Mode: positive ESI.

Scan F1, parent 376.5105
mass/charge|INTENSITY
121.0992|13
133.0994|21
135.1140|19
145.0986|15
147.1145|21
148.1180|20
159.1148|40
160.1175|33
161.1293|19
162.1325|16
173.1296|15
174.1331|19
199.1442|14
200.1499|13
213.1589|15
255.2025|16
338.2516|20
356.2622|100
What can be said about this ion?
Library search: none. No confident formula. RT 287 s.

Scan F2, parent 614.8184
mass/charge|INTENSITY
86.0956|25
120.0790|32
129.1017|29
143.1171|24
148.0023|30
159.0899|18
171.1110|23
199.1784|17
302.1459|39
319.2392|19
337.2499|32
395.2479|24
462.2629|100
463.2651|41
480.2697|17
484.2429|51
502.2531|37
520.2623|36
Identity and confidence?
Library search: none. No confident formula. By mass alone: 86.0956 C5H12N+. RT 236 s.

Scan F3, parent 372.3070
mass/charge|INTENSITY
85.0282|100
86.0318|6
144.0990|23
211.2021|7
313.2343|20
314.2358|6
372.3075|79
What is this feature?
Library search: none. No confident formula. Precursor loses C3H9N to 313.2343. By mass alone: 85.0282 C4H5O2+. RT 382 s.

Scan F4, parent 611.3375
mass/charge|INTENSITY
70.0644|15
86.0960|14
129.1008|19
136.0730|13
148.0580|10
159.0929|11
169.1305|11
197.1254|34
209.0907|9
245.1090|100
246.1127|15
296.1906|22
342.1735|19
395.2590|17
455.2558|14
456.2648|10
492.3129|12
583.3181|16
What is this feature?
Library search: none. No confident formula. By mass alone: 86.0960 C5H12N+, 70.0644 C4H8N+. RT 251 s.

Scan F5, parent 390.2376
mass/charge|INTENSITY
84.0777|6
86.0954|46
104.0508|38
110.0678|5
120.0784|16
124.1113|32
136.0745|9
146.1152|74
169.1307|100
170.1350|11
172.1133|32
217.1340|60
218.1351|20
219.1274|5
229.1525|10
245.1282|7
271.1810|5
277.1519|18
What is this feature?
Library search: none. No confident formula. By mass alone: 124.1113 C8H14N+, 86.0954 C5H12N+. RT 240 s.

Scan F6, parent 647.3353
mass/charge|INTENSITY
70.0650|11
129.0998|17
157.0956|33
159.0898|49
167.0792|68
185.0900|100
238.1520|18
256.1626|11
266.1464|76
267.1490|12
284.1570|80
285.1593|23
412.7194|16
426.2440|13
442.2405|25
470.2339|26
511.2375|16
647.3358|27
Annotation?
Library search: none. No confident formula. By mass alone: 70.0650 C4H8N+. RT 223 s.

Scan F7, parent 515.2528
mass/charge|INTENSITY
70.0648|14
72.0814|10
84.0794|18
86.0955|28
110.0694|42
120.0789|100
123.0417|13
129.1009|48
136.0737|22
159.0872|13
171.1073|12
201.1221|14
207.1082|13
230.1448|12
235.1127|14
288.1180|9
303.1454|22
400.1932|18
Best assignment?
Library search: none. No confident formula. By mass alone: 86.0955 C5H12N+, 72.0814 C4H10N+, 70.0648 C4H8N+. RT 225 s.

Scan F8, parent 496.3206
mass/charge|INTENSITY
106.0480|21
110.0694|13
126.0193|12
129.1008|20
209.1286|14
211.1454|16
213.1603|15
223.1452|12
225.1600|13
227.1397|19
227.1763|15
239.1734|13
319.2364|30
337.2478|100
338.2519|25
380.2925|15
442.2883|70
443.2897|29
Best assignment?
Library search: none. No confident formula. Precursor loses 3 H2O to 442.2883. By mass alone: 126.0193 C5H4NO3+. RT 278 s.

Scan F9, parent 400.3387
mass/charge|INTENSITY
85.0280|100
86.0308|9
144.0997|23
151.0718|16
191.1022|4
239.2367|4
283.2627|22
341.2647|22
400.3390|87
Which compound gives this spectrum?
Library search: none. No confident formula. Precursor loses C3H9N to 341.2647. By mass alone: 85.0280 C4H5O2+. RT 425 s.

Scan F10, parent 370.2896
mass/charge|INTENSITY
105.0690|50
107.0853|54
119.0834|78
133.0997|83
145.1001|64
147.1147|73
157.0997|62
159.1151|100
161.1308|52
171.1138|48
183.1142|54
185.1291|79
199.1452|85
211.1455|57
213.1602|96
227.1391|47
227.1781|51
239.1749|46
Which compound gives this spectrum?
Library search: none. No confident formula. By mass alone: 107.0853 C8H11+. RT 357 s.

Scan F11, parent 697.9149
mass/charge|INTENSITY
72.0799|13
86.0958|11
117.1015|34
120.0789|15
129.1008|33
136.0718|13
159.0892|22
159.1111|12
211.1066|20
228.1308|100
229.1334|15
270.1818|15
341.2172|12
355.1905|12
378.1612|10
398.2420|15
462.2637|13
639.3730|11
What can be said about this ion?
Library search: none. No confident formula. By mass alone: 117.1015 C5H13N2O+, 86.0958 C5H12N+, 72.0799 C4H10N+. RT 236 s.

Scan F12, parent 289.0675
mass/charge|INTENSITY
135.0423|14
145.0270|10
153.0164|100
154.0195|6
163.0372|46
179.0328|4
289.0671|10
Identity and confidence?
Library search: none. Formula candidates: C13H14NaO6+, score 0.09. RT 236 s.

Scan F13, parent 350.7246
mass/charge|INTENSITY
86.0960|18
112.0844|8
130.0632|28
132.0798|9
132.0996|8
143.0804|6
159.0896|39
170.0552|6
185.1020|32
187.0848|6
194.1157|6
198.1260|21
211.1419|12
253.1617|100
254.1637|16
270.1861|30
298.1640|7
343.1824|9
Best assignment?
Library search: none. No confident formula. By mass alone: 86.0960 C5H12N+. RT 247 s.

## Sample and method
Organism: Mus musculus
Mass spectrometer: impact
Preparation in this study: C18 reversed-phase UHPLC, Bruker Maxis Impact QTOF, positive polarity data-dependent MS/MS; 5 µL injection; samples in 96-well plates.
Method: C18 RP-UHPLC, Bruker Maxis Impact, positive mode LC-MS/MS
